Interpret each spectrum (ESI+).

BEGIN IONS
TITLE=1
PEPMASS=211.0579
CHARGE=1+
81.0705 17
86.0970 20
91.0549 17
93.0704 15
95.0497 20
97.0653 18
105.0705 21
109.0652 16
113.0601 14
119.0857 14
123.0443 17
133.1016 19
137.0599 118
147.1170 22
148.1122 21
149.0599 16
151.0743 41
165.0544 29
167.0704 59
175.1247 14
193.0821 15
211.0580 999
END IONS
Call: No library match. No confident formula. Low-mass fragments fit 113.0601 C6H9O2+, 109.0652 C7H9O+, 97.0653 C6H9O+, 95.0497 C6H7O+, 81.0705 C6H9+. Retention 2.4 min.

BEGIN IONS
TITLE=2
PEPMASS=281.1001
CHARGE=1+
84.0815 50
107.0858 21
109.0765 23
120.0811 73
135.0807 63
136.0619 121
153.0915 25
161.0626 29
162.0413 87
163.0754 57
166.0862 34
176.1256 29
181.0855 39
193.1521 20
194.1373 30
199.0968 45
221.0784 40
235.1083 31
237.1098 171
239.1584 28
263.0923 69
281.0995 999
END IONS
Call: Ion C10H13N6O4+, likely [M+H]+ of C10H12N6O4; structure open. This scan alone may not settle the call. Retention 2.4 min.
Fragment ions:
m/z 281.0995 C10H13N6O4+ (precursor)
m/z 237.1098 C9H13N6O2+ (loss of CO2)
m/z 221.0784 C8H9N6O2+ (loss of C2H4O2)
m/z 181.0855 C8H11N3O2+•
m/z 162.0413 C6H4N5O+
m/z 136.0619 C5H6N5+
m/z 109.0765 C6H9N2+
m/z 84.0815 C5H10N+
Ranked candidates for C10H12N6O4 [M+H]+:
3-hydroxy-2-(7H-purin-6-ylcarbamoylamino)butanoic acid, CC(O)C(NC(=O)Nc1ncnc2nc[nH]c12)C(=O)O: 0.46
other: 0.54

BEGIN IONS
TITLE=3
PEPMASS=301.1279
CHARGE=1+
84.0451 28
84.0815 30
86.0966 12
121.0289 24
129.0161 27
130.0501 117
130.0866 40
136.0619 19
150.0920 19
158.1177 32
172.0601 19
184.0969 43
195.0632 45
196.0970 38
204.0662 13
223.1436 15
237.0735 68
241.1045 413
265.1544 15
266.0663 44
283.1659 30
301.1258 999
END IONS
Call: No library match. No confident formula. Low-mass fragments fit 158.1177 C8H16NO2+, 130.0866 C6H12NO2+, 130.0501 C5H8NO3+, 84.0815 C5H10N+, 84.0451 C4H6NO+. Retention 2.3 min.

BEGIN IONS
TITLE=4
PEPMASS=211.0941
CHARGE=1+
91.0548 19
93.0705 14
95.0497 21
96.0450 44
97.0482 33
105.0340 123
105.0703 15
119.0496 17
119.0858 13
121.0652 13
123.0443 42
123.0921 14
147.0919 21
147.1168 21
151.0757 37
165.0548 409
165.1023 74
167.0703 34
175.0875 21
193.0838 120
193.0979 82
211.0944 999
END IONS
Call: Ion C9H16NaO4+, likely [M+Na]+ of C9H16O4; structure open. Retention 2.7 min.

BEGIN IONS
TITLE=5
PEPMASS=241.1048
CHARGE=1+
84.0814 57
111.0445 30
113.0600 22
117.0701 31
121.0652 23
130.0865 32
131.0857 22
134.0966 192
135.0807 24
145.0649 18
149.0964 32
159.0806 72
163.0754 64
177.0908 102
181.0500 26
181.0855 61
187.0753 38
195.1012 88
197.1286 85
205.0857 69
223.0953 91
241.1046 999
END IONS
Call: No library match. No confident formula. Precursor loses H2O to 223.0953. Low-mass fragments fit 134.0966 C9H12N+, 131.0857 C10H11+, 130.0865 C6H12NO2+, 117.0701 C9H9+, 113.0600 C6H9O2+, 84.0814 C5H10N+. Retention 2.8 min.

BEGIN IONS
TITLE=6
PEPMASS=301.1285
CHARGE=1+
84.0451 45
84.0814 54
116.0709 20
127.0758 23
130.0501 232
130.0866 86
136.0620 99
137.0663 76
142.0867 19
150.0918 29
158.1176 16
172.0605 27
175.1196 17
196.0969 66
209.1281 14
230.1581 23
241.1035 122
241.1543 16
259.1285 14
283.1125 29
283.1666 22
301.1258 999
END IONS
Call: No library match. No confident formula. Low-mass fragments fit 158.1176 C8H16NO2+, 150.0918 C9H12NO+, 142.0867 C7H12NO2+, 136.0620 C5H6N5+, 130.0866 C6H12NO2+, 130.0501 C5H8NO3+, 127.0758 C7H11O2+, 116.0709 C5H10NO2+, 84.0814 C5H10N+, 84.0451 C4H6NO+. Retention 2.4 min.

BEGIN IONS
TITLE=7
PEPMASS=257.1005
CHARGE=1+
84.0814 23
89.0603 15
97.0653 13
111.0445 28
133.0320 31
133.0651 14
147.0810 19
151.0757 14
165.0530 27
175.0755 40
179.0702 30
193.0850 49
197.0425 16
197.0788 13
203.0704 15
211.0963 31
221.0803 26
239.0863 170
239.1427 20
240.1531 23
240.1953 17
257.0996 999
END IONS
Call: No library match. No confident formula. Precursor loses 2 H2O to 221.0803, CH2O2 to 211.0963, CH2O2 + H2O to 193.0850. Low-mass fragments fit 111.0445 C6H7O2+, 97.0653 C6H9O+, 89.0603 C4H9O2+, 84.0814 C5H10N+. Retention 2.3 min.

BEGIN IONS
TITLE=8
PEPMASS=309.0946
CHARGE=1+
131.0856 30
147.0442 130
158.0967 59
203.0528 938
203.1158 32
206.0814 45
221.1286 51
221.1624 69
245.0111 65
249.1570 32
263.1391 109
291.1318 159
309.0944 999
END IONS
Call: [M+Na]+ of C13H18O7; a weak lead is 2-hydroxybenzyl beta-d-glucopyranoside, OCC1OC(OCc2ccccc2O)C(O)C(O)C1O or something close to it. Retention 2.5 min.
Fragment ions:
m/z 309.0944 C13H18NaO7+ (precursor)
m/z 203.0528 C6H12NaO6+
m/z 147.0442 C9H7O2+
Ranked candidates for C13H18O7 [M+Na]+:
2-hydroxybenzyl beta-d-glucopyranoside, OCC1OC(OCc2ccccc2O)C(O)C(O)C1O: 0.42
other: 0.58

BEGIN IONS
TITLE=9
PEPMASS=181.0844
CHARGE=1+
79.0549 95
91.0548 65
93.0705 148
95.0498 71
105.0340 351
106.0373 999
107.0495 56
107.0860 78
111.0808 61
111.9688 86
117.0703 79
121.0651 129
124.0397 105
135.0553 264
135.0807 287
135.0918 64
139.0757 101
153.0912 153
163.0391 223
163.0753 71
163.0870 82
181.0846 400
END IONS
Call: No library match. No confident formula. Low-mass fragments fit 135.0918 C8H11N2+, 135.0807 C9H11O+, 124.0397 C6H6NO2+, 121.0651 C8H9O+, 117.0703 C9H9+, 111.0808 C7H11O+, 107.0495 C7H7O+. Retention 2.5 min.

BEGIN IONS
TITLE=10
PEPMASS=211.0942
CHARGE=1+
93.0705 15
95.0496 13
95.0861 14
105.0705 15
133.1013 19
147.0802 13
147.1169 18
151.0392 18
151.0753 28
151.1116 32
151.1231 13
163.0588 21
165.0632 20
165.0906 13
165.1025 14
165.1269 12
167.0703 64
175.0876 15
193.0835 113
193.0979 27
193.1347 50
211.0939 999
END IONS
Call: Ion C9H16NaO4+, likely [M+Na]+ of C9H16O4; structure open. Retention 2.8 min.

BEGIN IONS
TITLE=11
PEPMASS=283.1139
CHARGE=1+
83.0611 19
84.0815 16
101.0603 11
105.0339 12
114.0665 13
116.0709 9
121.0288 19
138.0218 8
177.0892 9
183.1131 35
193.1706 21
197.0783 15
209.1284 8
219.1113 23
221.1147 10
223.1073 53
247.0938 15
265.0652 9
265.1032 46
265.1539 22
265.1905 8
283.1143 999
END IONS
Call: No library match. No confident formula. Precursor loses H2O to 265.1032, 2 H2O to 247.0938. Low-mass fragments fit 116.0709 C5H10NO2+, 114.0665 C4H8N3O+, 101.0603 C5H9O2+, 83.0611 C4H7N2+. Retention 2.5 min.

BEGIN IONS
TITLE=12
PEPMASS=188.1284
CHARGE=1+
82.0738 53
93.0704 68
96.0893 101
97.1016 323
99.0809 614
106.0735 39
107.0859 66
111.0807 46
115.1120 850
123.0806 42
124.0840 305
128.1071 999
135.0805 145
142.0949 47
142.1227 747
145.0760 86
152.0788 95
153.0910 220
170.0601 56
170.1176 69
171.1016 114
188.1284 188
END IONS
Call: [M+H]+ of C9H17NO3, probably 2-amino-4-oxononanoic acid, CCCCCC(=O)CC(N)C(=O)O. Retention 2.8 min.
Fragment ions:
m/z 188.1284 C9H18NO3+ (precursor)
m/z 171.1016 C9H15O3+ (loss of NH3)
m/z 170.1176 C9H16NO2+ (loss of H2O)
m/z 153.0910 C9H13O2+ (loss of H2O + NH3)
m/z 142.1227 C8H16NO+ (loss of CH2O2)
m/z 135.0805 C9H11O+ (loss of 2 H2O + NH3)
m/z 128.1071 C7H14NO+ (loss of C2H4O2)
m/z 123.0806 C8H11O+ (loss of CH7NO2)
m/z 115.1120 C7H15O+ (loss of C2H3NO2)
m/z 111.0807 C7H11O+ (loss of C2H7NO2)
m/z 107.0859 C8H11+ (loss of CH7NO3)
m/z 99.0809 C6H11O+ (loss of C3H7NO2)
m/z 97.1016 C7H13+ (loss of C2H5NO3)
m/z 93.0704 C7H9+ (loss of C2H9NO3)
Ranked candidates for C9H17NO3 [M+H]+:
2-amino-4-oxononanoic acid, CCCCCC(=O)CC(N)C(=O)O: 0.70
other: 0.30

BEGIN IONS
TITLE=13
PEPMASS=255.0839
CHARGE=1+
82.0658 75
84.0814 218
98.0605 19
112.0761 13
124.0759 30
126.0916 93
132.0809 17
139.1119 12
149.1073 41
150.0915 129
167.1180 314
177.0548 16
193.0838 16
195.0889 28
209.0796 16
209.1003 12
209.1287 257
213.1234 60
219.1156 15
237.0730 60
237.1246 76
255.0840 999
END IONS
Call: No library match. No confident formula. Precursor loses H2O to 237.0730. Low-mass fragments fit 150.0915 C9H12NO+, 132.0809 C9H10N+, 124.0759 C7H10NO+, 98.0605 C5H8NO+. Retention 2.5 min.

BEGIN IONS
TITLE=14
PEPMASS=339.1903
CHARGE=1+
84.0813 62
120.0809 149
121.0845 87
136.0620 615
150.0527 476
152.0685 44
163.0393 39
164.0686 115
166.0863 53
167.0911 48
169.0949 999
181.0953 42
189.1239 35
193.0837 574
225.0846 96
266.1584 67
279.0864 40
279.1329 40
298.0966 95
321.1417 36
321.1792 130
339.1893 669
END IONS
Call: Ion C15H28N2NaO5+, likely [M+Na]+ of C15H28N2O5; structure open. Likely class: Carboxylic acids and derivatives. This ion alone may not settle the call. Retention 2.5 min.
Fragment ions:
m/z 339.1893 C15H28N2NaO5+ (precursor)
m/z 321.1792 C15H26N2NaO4+ (loss of H2O)
m/z 225.0846 C8H14N2NaO4+
m/z 193.0837 C9H14NaO3+
m/z 181.0953 C7H14N2NaO2+
m/z 169.0949 C6H14N2NaO2+
m/z 167.0911 C6H15O5+
m/z 166.0863 C9H12NO2+
m/z 164.0686 C7H11NNaO2+
m/z 152.0685 C6H11NNaO2+
m/z 150.0527 C6H9NNaO2+
m/z 120.0809 C8H10N+
m/z 84.0813 C5H10N+

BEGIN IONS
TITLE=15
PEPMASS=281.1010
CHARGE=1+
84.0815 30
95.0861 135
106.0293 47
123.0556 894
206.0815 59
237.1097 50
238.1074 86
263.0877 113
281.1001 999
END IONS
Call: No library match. Candidate ion formulas, none certain: C13H14N4NaO2+ (score 0.14, explains 65%). Low-mass fragments fit 123.0556 C6H7N2O+, 95.0861 C7H11+. Retention 2.9 min.

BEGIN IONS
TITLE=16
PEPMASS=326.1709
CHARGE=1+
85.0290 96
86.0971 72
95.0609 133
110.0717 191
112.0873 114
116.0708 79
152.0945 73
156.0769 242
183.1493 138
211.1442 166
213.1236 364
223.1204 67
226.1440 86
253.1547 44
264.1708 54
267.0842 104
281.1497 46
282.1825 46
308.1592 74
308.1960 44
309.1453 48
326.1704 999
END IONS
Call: [M+H]+ of C15H23N3O5; a weak lead is O=C(O)C1CCCN1C(=O)C1CCCN1C(=O)C1CC(O)CN1 or something close to it. Retention 2.6 min.
Fragment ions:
m/z 326.1704 C15H24N3O5+ (precursor)
m/z 309.1453 C15H21N2O5+ (loss of NH3)
m/z 282.1825 C14H24N3O3+ (loss of CO2)
m/z 281.1497 C14H21N2O4+ (loss of CH3NO)
m/z 264.1708 C14H22N3O2+ (loss of CH2O3)
m/z 253.1547 C13H21N2O3+ (loss of C2H3NO2)
m/z 226.1440 C12H20NO3+
m/z 223.1204 C12H17NO3+•
m/z 213.1236 C10H17N2O3+
m/z 211.1442 C11H19N2O2+
m/z 183.1493 C10H19N2O+
m/z 156.0769 C6H10N3O2+
m/z 152.0945 C8H12N2O+•
m/z 116.0708 C5H10NO2+
m/z 112.0873 C5H10N3+
m/z 110.0717 C5H8N3+
m/z 95.0609 C5H7N2+
m/z 86.0971 C5H12N+
m/z 85.0290 C4H5O2+
Ranked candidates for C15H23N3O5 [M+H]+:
O=C(O)C1CCCN1C(=O)C1CCCN1C(=O)C1CC(O)CN1: 0.52
other: 0.48

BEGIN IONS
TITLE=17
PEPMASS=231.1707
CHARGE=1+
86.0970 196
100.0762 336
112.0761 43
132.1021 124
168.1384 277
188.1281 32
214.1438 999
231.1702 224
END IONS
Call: [M+H]+ of C11H22N2O3; a weak lead is 2-(5-aminopentanoylamino)-4-methylpentanoic acid, CC(C)CC(NC(=O)CCCCN)C(=O)O or something close to it. Likely class: Carboxylic acids and derivatives. Retention 2.6 min.
Fragment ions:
m/z 231.1702 C11H23N2O3+ (precursor)
m/z 214.1438 C11H20NO3+ (loss of NH3)
m/z 168.1384 C10H18NO+ (loss of CH5NO2)
m/z 132.1021 C6H14NO2+ (loss of C5H9NO)
m/z 112.0761 C6H10NO+
m/z 100.0762 C5H10NO+
m/z 86.0970 C5H12N+
Ranked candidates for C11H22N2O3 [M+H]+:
2-(5-aminopentanoylamino)-4-methylpentanoic acid, CC(C)CC(NC(=O)CCCCN)C(=O)O: 0.63
other: 0.37

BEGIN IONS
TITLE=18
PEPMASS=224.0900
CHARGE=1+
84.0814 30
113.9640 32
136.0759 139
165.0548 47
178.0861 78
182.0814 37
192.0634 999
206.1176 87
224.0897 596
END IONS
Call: Ion C9H15NNaO4+, likely [M+Na]+ of C9H15NO4; structure open. This ion alone may not settle the call. Retention 2.4 min.
Fragment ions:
m/z 224.0897 C9H15NNaO4+ (precursor)
m/z 192.0634 C8H11NNaO3+ (loss of CH4O)
m/z 165.0548 C9H9O3+ (loss of H6NNaO)
m/z 136.0759 C8H10NO+ (loss of CH5NaO3)

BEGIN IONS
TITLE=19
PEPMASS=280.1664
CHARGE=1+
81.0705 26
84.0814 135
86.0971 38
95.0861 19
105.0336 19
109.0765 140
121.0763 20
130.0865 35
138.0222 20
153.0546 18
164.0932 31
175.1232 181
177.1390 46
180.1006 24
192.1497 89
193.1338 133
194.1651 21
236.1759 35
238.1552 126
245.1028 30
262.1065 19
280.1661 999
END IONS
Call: Ion C14H22N3O3+, likely [M+H]+ of C14H21N3O3; structure open. Retention 2.5 min.
Fragment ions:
m/z 280.1661 C14H22N3O3+ (precursor)
m/z 238.1552 C12H20N3O2+ (loss of C2H2O)
m/z 236.1759 C13H22N3O+ (loss of CO2)
m/z 194.1651 C11H20N3+ (loss of C3H2O3)
m/z 193.1338 C11H17N2O+ (loss of C3H5NO2)
m/z 192.1497 C11H18N3+ (loss of C3H4O3)
m/z 177.1390 C11H17N2+
m/z 175.1232 C11H15N2+
m/z 153.0546 C8H9O3+
m/z 130.0865 C6H12NO2+
m/z 121.0763 C7H9N2+
m/z 109.0765 C6H9N2+
m/z 105.0336 C7H5O+
m/z 95.0861 C7H11+
m/z 86.0971 C5H12N+
m/z 84.0814 C5H10N+
m/z 81.0705 C6H9+

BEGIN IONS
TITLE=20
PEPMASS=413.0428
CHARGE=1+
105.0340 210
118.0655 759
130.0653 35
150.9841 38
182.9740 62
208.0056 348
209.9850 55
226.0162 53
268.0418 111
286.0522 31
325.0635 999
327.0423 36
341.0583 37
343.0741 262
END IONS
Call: Reads as iron adduct ion (FeC18H17N2O6+). Retention 2.6 min.

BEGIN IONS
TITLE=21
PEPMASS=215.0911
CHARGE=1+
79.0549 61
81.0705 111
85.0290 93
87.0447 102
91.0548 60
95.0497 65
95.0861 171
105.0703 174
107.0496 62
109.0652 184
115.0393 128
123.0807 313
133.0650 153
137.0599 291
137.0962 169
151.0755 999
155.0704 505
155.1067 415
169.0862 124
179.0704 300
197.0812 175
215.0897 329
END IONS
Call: Best ion formula, uncertain: C10H15O5+. The call may need more than this one scan. Retention 2.4 min.
Fragment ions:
m/z 215.0897 C10H15O5+ (precursor)
m/z 197.0812 C10H13O4+ (loss of H2O)
m/z 179.0704 C10H11O3+ (loss of 2 H2O)
m/z 169.0862 C9H13O3+ (loss of CH2O2)
m/z 155.0704 C8H11O3+ (loss of C2H4O2)
m/z 151.0755 C9H11O2+ (loss of CH2O2 + H2O)
m/z 137.0962 C9H13O+ (loss of CH2O4)
m/z 137.0599 C8H9O2+ (loss of C2H6O3)
m/z 133.0650 C9H9O+ (loss of CH6O4)
m/z 123.0807 C8H11O+ (loss of C2H4O4)
m/z 115.0393 C5H7O3+
m/z 109.0652 C7H9O+
m/z 107.0496 C7H7O+
m/z 105.0703 C8H9+
m/z 95.0861 C7H11+
m/z 95.0497 C6H7O+
m/z 91.0548 C7H7+
m/z 87.0447 C4H7O2+
m/z 85.0290 C4H5O2+
m/z 81.0705 C6H9+
m/z 79.0549 C6H7+

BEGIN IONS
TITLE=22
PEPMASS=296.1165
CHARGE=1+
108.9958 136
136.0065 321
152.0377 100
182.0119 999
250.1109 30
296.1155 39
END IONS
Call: Ion C11H22NO6S+, likely [M+H]+ of C11H21NO6S; structure open. Retention 2.7 min.
Fragment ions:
m/z 296.1155 C11H22NO6S+ (precursor)
m/z 182.0119 C4H8NO5S+
m/z 152.0377 C4H10NO3S+
m/z 136.0065 C3H6NO3S+
m/z 108.9958 C2H5O3S+
Ranked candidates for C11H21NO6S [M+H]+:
CCCCCC(=O)CC(NCCS(=O)(=O)O)C(=O)O (in silico): 0.19
other: 0.81

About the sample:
Sample origin: Mus musculus
Instrument: Q Exactive
Preparation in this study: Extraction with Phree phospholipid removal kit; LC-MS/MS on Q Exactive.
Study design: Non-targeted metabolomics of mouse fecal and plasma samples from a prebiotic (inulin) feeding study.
Extract: Phree phospholipid removal kit
Treatment: inulin prebiotic
Title: Plasma and Fecal Samples
Tags: metabolomics, plasma
MassIVE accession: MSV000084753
